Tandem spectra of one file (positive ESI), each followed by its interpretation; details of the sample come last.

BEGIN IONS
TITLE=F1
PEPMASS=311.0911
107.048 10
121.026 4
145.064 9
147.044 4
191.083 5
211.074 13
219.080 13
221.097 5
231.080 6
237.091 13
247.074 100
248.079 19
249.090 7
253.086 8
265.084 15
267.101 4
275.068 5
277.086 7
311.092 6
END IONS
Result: Likely formula C18H14O5 ([M+H]+, ion C18H15O5+). Retention time: 209 s.
Assigned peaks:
  107.048: C7H7O+
  145.064: C10H9O+
  147.044: C9H7O2+
  191.083: C15H11+
  211.074: C14H11O2+
  219.080: C16H11O+ loss of C2H4O4
  231.080: C17H11O+ loss of CH4O4
  237.091: C16H13O2+ loss of C2H2O3
  247.074: C17H11O2+ loss of CH2O2 + H2O
  249.090: C17H13O2+ loss of CH2O3
  265.084: C17H13O3+ loss of CH2O2
  267.101: C17H15O3+ loss of CO2
  275.068: C18H11O3+ loss of 2 H2O
  311.092: precursor

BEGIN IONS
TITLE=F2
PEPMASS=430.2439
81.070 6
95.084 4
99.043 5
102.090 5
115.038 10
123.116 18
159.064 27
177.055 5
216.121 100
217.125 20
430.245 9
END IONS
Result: Likely COC(=O)CCC(=O)OCCN1C(C)(C)CC(OC(=O)CCC(=O)OC)CC1(C)C (C21H35NO8, [M+H]+). Likely class: Carboxylic acids and derivatives. Retention time: 209 s.
Possible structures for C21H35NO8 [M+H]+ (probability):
  COC(=O)CCC(=O)OCCN1C(C)(C)CC(OC(=O)CCC(=O)OC)CC1(C)C (0.77)
  something else (0.23)
Assigned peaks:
  81.070: C6H9+
  95.084: C7H11+
  99.043: C5H7O2+
  102.090: C5H12NO+
  115.038: C5H7O3+ from *C(=O)CCC(=O)OC
  123.116: C9H15+
  159.064: C7H11O4+ from *CCOC(=O)CCC(=O)OC
  216.121: C10H18NO4+
  430.245: precursor

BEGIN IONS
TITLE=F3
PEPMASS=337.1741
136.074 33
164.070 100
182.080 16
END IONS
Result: Tentative composition C17H25N2O5+. Retention time: 221 s.
Assigned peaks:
  136.074: C8H10NO+
  164.070: C9H10NO2+
  182.080: C9H12NO3+

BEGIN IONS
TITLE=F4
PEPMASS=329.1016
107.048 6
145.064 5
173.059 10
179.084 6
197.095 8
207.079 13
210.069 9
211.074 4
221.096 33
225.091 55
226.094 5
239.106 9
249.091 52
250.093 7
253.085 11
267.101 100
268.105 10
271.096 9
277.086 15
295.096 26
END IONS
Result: Likely formula C18H16O6 ([M+H]+, ion C18H17O6+). Retention time: 221 s.
Assigned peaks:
  107.048: C7H7O+
  145.064: C10H9O+
  173.059: C11H9O2+
  179.084: C14H11+
  197.095: C14H13O+
  207.079: C15H11O+
  221.096: C16H13O+
  225.091: C15H13O2+
  239.106: C16H15O2+ loss of C2H2O4
  249.091: C17H13O2+ loss of CH4O4
  253.085: C16H13O3+ loss of C2H4O3
  267.101: C17H15O3+ loss of CH2O3
  271.096: C16H15O4+ loss of C2H2O2

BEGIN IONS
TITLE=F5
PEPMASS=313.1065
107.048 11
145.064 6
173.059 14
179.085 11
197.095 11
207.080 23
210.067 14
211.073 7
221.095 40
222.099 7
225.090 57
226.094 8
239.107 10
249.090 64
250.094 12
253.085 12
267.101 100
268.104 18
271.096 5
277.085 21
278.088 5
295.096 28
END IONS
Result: Likely formula C18H16O5 ([M+H]+, ion C18H17O5+). Retention time: 222 s.
Assigned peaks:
  107.048: C7H7O+
  145.064: C10H9O+
  173.059: C11H9O2+
  179.085: C14H11+
  197.095: C14H13O+
  207.080: C15H11O+
  221.095: C16H13O+ loss of C2H4O4
  225.090: C15H13O2+ loss of C3H4O3
  239.107: C16H15O2+ loss of C2H2O3
  249.090: C17H13O2+ loss of CH2O2 + H2O
  253.085: C16H13O3+ loss of C2H4O2
  267.101: C17H15O3+ loss of CH2O2
  271.096: C16H15O4+ loss of C2H2O
  277.085: C18H13O3+ loss of 2 H2O
  295.096: C18H15O4+ loss of H2O

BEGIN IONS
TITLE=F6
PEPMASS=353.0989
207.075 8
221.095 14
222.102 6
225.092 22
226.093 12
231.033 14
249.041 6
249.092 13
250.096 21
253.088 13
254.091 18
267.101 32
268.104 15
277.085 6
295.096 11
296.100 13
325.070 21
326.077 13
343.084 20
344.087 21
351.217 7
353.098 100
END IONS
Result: Tentative composition C18H18NaO6+. A better scan would help confirm this. Retention time: 223 s.

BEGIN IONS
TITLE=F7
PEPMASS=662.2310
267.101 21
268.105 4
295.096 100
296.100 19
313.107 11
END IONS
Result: Formula candidates: C28H40NO17+, score 0.14. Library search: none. Retention time: 223 s.

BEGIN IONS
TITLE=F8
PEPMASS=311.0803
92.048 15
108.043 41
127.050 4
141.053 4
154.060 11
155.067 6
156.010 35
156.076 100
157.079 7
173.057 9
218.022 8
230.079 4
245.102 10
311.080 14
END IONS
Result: Likely Sulfadimethoxine, COc1cc(NS(=O)(=O)c2ccc(N)cc2)nc(OC)n1 (C12H14N4O4S, [M+H]+). Likely class: Benzene and substituted derivatives. Retention time: 233 s.
Possible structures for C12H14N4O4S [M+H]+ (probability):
  Sulfadimethoxine, COc1cc(NS(=O)(=O)c2ccc(N)cc2)nc(OC)n1 (0.79)
  sulphamoprine, COc1cc(OC)nc(NS(=O)(=O)c2ccc(N)cc2)n1 (0.09)
  Sulfadoxine, COc1ncnc(NS(=O)(=O)c2ccc(N)cc2)c1OC (0.05)
  something else (0.07)
Assigned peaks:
  92.048: C6H6N+ from *c1ccc(N)cc1
  108.043: C6H6NO+
  127.050: C5H7N2O2+
  141.053: C7H9O3+
  154.060: C6H8N3O2+ from *Nc1cc(OC)nc(OC)n1
  156.010: C6H6NO2S+ from *S(=O)(=O)c1ccc(N)cc1
  156.076: C6H10N3O2+ from *Nc1cc(OC)nc(OC)n1
  218.022: C6H8N3O4S+ from *S(=O)(=O)Nc1cc(OC)nc(OC)n1
  245.102: C12H13N4O2+ loss of H2O2S
  311.080: precursor

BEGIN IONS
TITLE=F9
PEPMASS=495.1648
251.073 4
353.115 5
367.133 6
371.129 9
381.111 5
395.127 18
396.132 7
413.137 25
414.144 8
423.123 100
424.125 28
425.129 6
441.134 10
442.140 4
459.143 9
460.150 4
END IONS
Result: Tentative composition C27H27O9+. Retention time: 234 s.
Assigned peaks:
  251.073: C9H15O8+
  353.115: C24H17O3+
  381.111: C25H17O4+
  395.127: C26H19O4+
  413.137: C26H21O5+ loss of CH6O4
  423.123: C27H19O5+ loss of H8O4
  459.143: C27H23O7+ loss of 2 H2O

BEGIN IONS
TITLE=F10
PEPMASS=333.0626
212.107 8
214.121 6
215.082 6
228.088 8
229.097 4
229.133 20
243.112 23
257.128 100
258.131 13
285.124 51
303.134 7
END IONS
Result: Composition C12H14N4NaO4S+; not identified further. Another ion of the same compound would help confirm this. Much of the strong signal is not assigned to this ion. Retention time: 235 s.

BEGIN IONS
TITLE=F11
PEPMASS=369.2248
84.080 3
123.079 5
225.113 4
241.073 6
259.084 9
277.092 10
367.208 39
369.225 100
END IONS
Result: Tentative composition C18H34NaO6+. A better scan would help confirm this. Retention time: 236 s.

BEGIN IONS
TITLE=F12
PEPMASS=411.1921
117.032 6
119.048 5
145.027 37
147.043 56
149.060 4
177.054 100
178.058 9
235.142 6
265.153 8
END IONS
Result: Likely COc1cc(C=CC(=O)NCCCCNC(=O)C=Cc2ccc(O)cc2)ccc1O (C23H26N2O5, [M+H]+). Likely class: Cinnamic acids and derivatives. Retention time: 237 s.
Possible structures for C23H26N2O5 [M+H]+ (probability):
  COc1cc(C=CC(=O)NCCCCNC(=O)C=Cc2ccc(O)cc2)ccc1O (0.72)
  Coumaroyl feruloylputrescine, COc1cc(C=CC(=O)N(CCCCN)C(=O)C=Cc2ccc(O)cc2)ccc1O (0.04)
  something else (0.24)
Assigned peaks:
  117.032: C8H5O+
  119.048: C8H7O+ from *C=Cc1ccc(O)cc1
  145.027: C9H5O2+
  147.043: C9H7O2+ coumaroyl acylium
  177.054: C10H9O3+ feruloyl acylium
  235.142: C13H19N2O2+ from *NCCCCNC(=O)C=Cc1ccc(O)cc1
  265.153: C14H21N2O3+

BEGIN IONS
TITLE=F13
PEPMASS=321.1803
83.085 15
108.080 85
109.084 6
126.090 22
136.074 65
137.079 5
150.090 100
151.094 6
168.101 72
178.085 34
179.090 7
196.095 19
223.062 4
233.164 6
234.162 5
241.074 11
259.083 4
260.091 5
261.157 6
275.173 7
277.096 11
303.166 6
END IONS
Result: Likely formula C17H24N2O4 ([M+H]+, ion C17H25N2O4+). Retention time: 240 s.
Assigned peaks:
  83.085: C6H11+
  108.080: C7H10N+
  126.090: C7H12NO+
  136.074: C8H10NO+
  150.090: C9H12NO+
  168.101: C9H14NO2+
  178.085: C10H12NO2+
  196.095: C10H14NO3+
  233.164: C14H21N2O+ loss of C3H4O3
  261.157: C15H21N2O2+ loss of C2H4O2
  275.173: C16H23N2O2+ loss of CH2O2
  303.166: C17H23N2O3+ loss of H2O

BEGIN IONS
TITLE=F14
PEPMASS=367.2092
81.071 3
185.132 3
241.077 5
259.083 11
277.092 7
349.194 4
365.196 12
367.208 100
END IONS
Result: Tentative composition C18H32NaO6+. A better scan would help confirm this. Retention time: 240 s.

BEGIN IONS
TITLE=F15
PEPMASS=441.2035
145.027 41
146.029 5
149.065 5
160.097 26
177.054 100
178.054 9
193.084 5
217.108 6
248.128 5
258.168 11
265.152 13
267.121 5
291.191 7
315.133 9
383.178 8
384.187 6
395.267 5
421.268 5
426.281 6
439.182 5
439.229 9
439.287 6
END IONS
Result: Likely Diferuloyl putrescine, COc1cc(C=CC(=O)NCCCCNC(=O)C=Cc2ccc(O)c(OC)c2)ccc1O (C24H28N2O6, [M+H]+). Retention time: 247 s.
Possible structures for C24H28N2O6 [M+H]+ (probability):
  Diferuloyl putrescine, COc1cc(C=CC(=O)NCCCCNC(=O)C=Cc2ccc(O)c(OC)c2)ccc1O (0.77)
  something else (0.23)
Assigned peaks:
  145.027: C9H5O2+
  177.054: C10H9O3+ feruloyl acylium
  193.084: C11H13O3+
  248.128: C14H18NO3+ from *CCCCNC(=O)C=Cc1ccc(O)c(OC)c1
  265.152: C14H21N2O3+ from *NCCCCNC(=O)C=Cc1ccc(O)c(OC)c1
  267.121: C14H19O5+

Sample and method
Source: Ceratotherium simum simum
Instrument: maXis
Preparation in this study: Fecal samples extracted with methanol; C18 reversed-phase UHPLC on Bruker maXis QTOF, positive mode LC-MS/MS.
This injection: material: feces; extract: methanol; method: C18 UHPLC, Bruker maXis QTOF, positive mode
Dataset: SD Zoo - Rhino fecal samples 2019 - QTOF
